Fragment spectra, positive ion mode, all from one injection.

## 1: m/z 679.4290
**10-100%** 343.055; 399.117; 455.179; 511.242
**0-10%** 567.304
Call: Formula candidates: C36H65NaO8P+ (score 0.32, explains 100%); C40H59N2O7+ (score 0.14, explains 97%). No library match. Observed at 8.8 min.

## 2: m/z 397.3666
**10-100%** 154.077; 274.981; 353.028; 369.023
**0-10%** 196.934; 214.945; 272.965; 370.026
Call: Ion formula probably C25H49O3+. A better scan would help confirm this. Some main peaks are unassigned, so the spectrum may be mixed. Observed at 7.5 min.

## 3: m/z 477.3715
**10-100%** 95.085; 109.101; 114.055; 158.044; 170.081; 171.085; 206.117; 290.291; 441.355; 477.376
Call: Low-mass fragments fit 170.081 C8H12NO3+, 114.055 C5H8NO2+, 109.101 C8H13+, 95.085 C7H11+. No formula scored well. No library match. Observed at 7.5 min.

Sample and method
Species: Homo sapiens
Acquired on: Q Exactive
Study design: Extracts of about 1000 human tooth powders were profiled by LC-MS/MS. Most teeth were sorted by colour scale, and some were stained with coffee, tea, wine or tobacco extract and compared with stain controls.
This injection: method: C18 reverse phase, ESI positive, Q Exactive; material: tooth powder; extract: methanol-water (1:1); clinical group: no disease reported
Title: phase2 1000 teeth
Accession: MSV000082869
